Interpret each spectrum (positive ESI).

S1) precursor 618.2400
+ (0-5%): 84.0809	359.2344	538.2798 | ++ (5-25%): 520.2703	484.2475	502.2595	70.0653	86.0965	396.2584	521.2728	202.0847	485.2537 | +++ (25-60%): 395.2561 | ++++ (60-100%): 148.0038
[M+Na]+ of C26H45NO10S2; a weak lead is 3-Sulfocholyltaurine, CC(CCC(=O)NCCS(=O)(=O)O)C1CCC2C3C(O)CC4CC(OS(=O)(=O)O)CCC4(C)C3CC(O)C12C or something close to it. Class: Steroids and steroid derivatives. Eluted at 3.2 min.
Structure candidates for C26H45NO10S2 [M+Na]+, most likely first: 0.14 3-Sulfocholyltaurine, CC(CCC(=O)NCCS(=O)(=O)O)C1CCC2C3C(O)CC4CC(OS(=O)(=O)O)CCC4(C)C3CC(O)C12C | 0.09 CC(CCC(=O)NCCS(=O)(=O)O)C1CCC2C3C(OS(=O)(=O)O)CC4CC(O)CCC4(C)C3CC(O)C12C | 0.07 CC(CCC(=O)NCCS(=O)(=O)O)C1CCC2C3C(OS(=O)(=O)O)C(O)C4CC(O)CCC4(C)C3CCC12C | 0.70 not listed
Annotated peaks: 70.0653 C4H8N+ | 84.0809 C5H10N+ | 86.0965 C5H12N+ | 202.0847 C10H13NNaO2+ | 520.2703 C26H43NNaO6S+ (H2O4S lost) | 538.2798 C26H45NNaO7S+ (SO3 lost)

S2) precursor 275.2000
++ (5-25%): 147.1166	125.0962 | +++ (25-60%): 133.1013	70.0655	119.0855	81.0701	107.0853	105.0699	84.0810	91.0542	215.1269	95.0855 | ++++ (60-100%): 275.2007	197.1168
Fragments with one fitting formula: 147.1166 C11H15+, 133.1013 C10H13+, 119.0855 C9H11+, 107.0853 C8H11+, 105.0699 C8H9+, 95.0855 C7H11+, 91.0542 C7H7+, 84.0810 C5H10N+, 81.0701 C6H9+, 70.0655 C4H8N+. Possible markers: 91.0542 (benzyl or tropylium), 84.0810 (lysine or pipecolate immonium), 70.0655 (proline immonium). Eluted at 3.3 min.

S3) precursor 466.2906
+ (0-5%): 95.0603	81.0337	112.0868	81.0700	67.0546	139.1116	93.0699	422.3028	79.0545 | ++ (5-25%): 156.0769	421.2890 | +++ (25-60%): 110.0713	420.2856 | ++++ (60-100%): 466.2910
Best ion formula, uncertain: C24H40N3O6+. Eluted at 3.3 min.
Annotated peaks: 67.0546 C5H7+ | 79.0545 C6H7+ | 81.0337 C5H5O+ | 81.0700 C6H9+ | 93.0699 C7H9+ | 95.0603 C5H7N2+ | 110.0713 C5H8N3+ | 112.0868 C5H10N3+ | 139.1116 C9H15O+ | 156.0769 C6H10N3O2+ | 420.2856 C23H38N3O4+ (CH2O2 lost) | 422.3028 C23H40N3O4+ (CO2 lost) | 466.2910 precursor

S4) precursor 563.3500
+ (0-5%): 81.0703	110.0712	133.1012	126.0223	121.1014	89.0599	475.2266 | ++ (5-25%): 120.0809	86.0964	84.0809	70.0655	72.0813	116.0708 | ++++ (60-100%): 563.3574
Fragments with one fitting formula: 133.1012 C10H13+, 120.0809 C8H10N+, 116.0708 C5H10NO2+, 89.0599 C4H9O2+, 86.0964 C5H12N+, 84.0809 C5H10N+, 81.0703 C6H9+, 72.0813 C4H10N+, 70.0655 C4H8N+. Possible markers: 120.0809 (phenylalanine immonium), 89.0599 (polyethylene glycol unit), 86.0964 (leucine or isoleucine immonium). Ranked ion formulas (unconfirmed): C31H51N2O5S+ (score 0.10, explains 91%). Eluted at 3.3 min.

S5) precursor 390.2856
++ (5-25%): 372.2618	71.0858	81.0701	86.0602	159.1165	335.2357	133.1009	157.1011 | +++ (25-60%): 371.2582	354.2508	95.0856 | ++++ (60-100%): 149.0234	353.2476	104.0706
Best ion formula, uncertain: C20H40NO6+. This ion alone may not settle the call. Eluted at 3.3 min.
Annotated peaks: 71.0858 C5H11+ | 81.0701 C6H9+ | 86.0602 C4H8NO+ | 95.0856 C7H11+ | 104.0706 C4H10NO2+ | 133.1009 C10H13+ | 149.0234 C8H5O3+ | 157.1011 C12H13+ | 159.1165 C12H15+

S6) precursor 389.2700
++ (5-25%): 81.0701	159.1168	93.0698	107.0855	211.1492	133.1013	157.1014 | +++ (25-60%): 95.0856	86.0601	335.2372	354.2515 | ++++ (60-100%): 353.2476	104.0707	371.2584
Best ion formula, uncertain: C24H37O4+. Class: Steroids and steroid derivatives. Eluted at 3.4 min.
Annotated peaks: 81.0701 C6H9+ | 93.0698 C7H9+ | 95.0856 C7H11+ | 107.0855 C8H11+ | 133.1013 C10H13+ | 157.1014 C12H13+ | 159.1168 C12H15+ | 211.1492 C16H19+ | 335.2372 C24H31O+ (3 H2O lost) | 353.2476 C24H33O2+ (2 H2O lost) | 371.2584 C24H35O3+ (H2O lost)

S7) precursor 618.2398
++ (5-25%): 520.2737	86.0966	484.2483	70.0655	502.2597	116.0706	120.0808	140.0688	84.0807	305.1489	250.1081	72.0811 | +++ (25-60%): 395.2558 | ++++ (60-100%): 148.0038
[M+Na]+ of C26H45NO10S2; a weak lead is 3-Sulfocholyltaurine, CC(CCC(=O)NCCS(=O)(=O)O)C1CCC2C3C(O)CC4CC(OS(=O)(=O)O)CCC4(C)C3CC(O)C12C or something close to it. Class: Steroids and steroid derivatives. Eluted at 3.4 min.
Structure candidates for C26H45NO10S2 [M+Na]+, most likely first: 0.13 3-Sulfocholyltaurine, CC(CCC(=O)NCCS(=O)(=O)O)C1CCC2C3C(O)CC4CC(OS(=O)(=O)O)CCC4(C)C3CC(O)C12C | 0.09 CC(CCC(=O)NCCS(=O)(=O)O)C1CCC2C3C(OS(=O)(=O)O)CC4CC(O)CCC4(C)C3CC(O)C12C | 0.07 CC(CCC(=O)NCCS(=O)(=O)O)C1CCC2C3C(OS(=O)(=O)O)C(O)C4CC(O)CCC4(C)C3CCC12C | 0.71 not listed
Annotated peaks: 70.0655 C4H8N+ | 72.0811 C4H10N+ | 84.0807 C5H10N+ | 86.0966 C5H12N+ | 116.0706 C5H10NO2+ | 120.0808 C8H10N+ | 140.0688 C5H11NNaO2+ | 250.1081 C13H16NO4+ | 520.2737 C26H43NNaO6S+ (H2O4S lost)

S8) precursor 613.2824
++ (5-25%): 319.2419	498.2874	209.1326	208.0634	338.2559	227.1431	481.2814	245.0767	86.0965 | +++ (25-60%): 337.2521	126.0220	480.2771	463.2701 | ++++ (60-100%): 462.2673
[M+NH4]+ of C26H45NO10S2; a weak lead is 3-Sulfocholyltaurine, CC(CCC(=O)NCCS(=O)(=O)O)C1CCC2C3C(O)CC4CC(OS(=O)(=O)O)CCC4(C)C3CC(O)C12C or something close to it. Class: Steroids and steroid derivatives. Eluted at 3.4 min.
Structure candidates for C26H45NO10S2 [M+NH4]+, most likely first: 0.28 3-Sulfocholyltaurine, CC(CCC(=O)NCCS(=O)(=O)O)C1CCC2C3C(O)CC4CC(OS(=O)(=O)O)CCC4(C)C3CC(O)C12C | 0.14 CC(CCC(=O)NCCS(=O)(=O)O)C1CCC2C3C(OS(=O)(=O)O)CC4CC(O)CCC4(C)C3CC(O)C12C | 0.03 CC(CCC(=O)NCCS(=O)(=O)O)C1CCC2C3C(O)CC4CC(O)CCC4(C)C3CC(OS(=O)(=O)O)C12C (in silico) | 0.55 not listed
Annotated peaks: 86.0965 C5H12N+ | 126.0220 C2H8NO3S+ | 208.0634 C7H14NO4S+ | 227.1431 C16H19O+ | 462.2673 C22H40NO9+ | 480.2771 C22H42NO10+

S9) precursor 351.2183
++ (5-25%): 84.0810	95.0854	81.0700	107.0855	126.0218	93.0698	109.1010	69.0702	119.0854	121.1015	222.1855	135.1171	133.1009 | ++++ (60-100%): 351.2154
Ranked ion formulas (unconfirmed): C21H27N4O+ (score 0.77, explains 100%). Top candidate: [M+H]+ of C21H26N4O. Under C21H27N4O+: fragment formulas: 135.1171 C10H15+, 133.1009 C10H13+, 119.0854 C9H11+, 109.1010 C8H13+, 107.0855 C8H11+, 95.0854 C7H11+, 93.0698 C7H9+, 84.0810 C5H10N+, 81.0700 C6H9+, 69.0702 C5H9+. Eluted at 3.4 min.

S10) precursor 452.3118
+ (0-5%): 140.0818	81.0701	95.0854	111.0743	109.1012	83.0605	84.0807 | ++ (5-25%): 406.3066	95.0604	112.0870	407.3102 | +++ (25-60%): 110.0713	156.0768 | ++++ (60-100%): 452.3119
C24H42N3O5+; most likely C24H41N3O5 as [M+H]+. No structure assigned. Class: Carboxylic acids and derivatives. Eluted at 3.4 min.
Structure candidates for C24H41N3O5 [M+H]+, most likely first: 0.09 O=C(O)CCCCCCCCCCCCCCCCC(=O)NC(Cc1cnc[nH]1)C(=O)O (in silico) | 0.05 O=C(CCCCCCCC1OC1CCCCCCCCO)NC(Cc1cnc[nH]1)C(=O)O (in silico) | 0.86 not listed
Annotated peaks: 81.0701 C6H9+ | 83.0605 C4H7N2+ | 84.0807 C5H10N+ | 95.0604 C5H7N2+ | 95.0854 C7H11+ | 109.1012 C8H13+ | 110.0713 C5H8N3+ | 112.0870 C5H10N3+ | 140.0818 C6H10N3O+ | 156.0768 C6H10N3O2+ | 406.3066 C23H40N3O3+ (CH2O2 lost) | 452.3119 precursor

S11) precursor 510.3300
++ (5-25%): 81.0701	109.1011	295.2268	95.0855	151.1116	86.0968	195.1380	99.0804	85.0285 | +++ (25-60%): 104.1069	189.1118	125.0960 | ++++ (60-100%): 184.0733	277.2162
Fragments with one fitting formula: 109.1011 C8H13+, 104.1069 C5H14NO+, 95.0855 C7H11+, 86.0968 C5H12N+, 85.0285 C4H5O2+, 81.0701 C6H9+. Possible markers: 104.1069 (choline). Eluted at 3.5 min.

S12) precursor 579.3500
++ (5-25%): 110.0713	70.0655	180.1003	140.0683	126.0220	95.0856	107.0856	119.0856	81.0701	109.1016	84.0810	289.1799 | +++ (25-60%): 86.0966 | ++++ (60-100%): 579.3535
Fragments with one fitting formula: 119.0856 C9H11+, 109.1016 C8H13+, 107.0856 C8H11+, 95.0856 C7H11+, 86.0966 C5H12N+, 84.0810 C5H10N+, 81.0701 C6H9+, 70.0655 C4H8N+. Possible markers: 86.0966 (leucine or isoleucine immonium), 84.0810 (lysine or pipecolate immonium), 70.0655 (proline immonium). Eluted at 3.6 min.

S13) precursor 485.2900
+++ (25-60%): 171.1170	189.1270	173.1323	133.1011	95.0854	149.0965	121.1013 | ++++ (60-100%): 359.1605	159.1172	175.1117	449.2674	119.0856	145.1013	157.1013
Ion formula C29H41O6+; adduct and structure open. Eluted at 3.6 min.
Annotated peaks: 95.0854 C7H11+ | 119.0856 C9H11+ | 133.1011 C10H13+ | 145.1013 C11H13+ | 149.0965 C10H13O+ | 157.1013 C12H13+ | 159.1172 C12H15+ | 171.1170 C13H15+ | 173.1323 C13H17+ | 175.1117 C12H15O+ | 189.1270 C13H17O+ | 449.2674 C29H37O4+ (2 H2O lost)

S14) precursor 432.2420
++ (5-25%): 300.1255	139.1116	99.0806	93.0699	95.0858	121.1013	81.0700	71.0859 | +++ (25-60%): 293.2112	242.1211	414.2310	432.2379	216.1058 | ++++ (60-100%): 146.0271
Best ion formula, uncertain: C21H38NO6S+. This scan alone may not settle the call. Eluted at 3.6 min.
Annotated peaks: 71.0859 C5H11+ | 81.0700 C6H9+ | 93.0699 C7H9+ | 95.0858 C7H11+ | 99.0806 C6H11O+ | 139.1116 C9H15O+ | 146.0271 C5H8NO2S+ | 216.1058 C10H18NO2S+ | 242.1211 C12H20NO2S+ | 293.2112 C18H29O3+ | 300.1255 C14H22NO4S+ | 414.2310 C21H36NO5S+ (H2O lost) | 432.2379 precursor

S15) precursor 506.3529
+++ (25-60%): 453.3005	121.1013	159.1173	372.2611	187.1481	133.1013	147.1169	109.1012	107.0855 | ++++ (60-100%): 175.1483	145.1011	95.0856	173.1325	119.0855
Best ion formula, uncertain: C30H49O6+. The selected precursor is its M+1 isotope peak. Eluted at 3.7 min.

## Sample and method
Source: Mus musculus
Acquired on: Q Exactive
Study design: Fecal metabolomics of mice subjected to sleep disruption compared with undisturbed controls. Mice on regular chow or high-fat diet were sampled before sleep disruption and 2 and 4 days after it began.
Preparation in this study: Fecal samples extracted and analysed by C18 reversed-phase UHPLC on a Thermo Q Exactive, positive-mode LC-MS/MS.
Run details: method: C18 RP UHPLC, Q Exactive, positive mode; treatment: sleep disruption; strain: C57BL/6N; medium: regular chow diet; material: feces; time: before sleep disruption; latitude and longitude as deposited: 42.06 N, 87.67 W
Title: ONR MouseStudy
MassIVE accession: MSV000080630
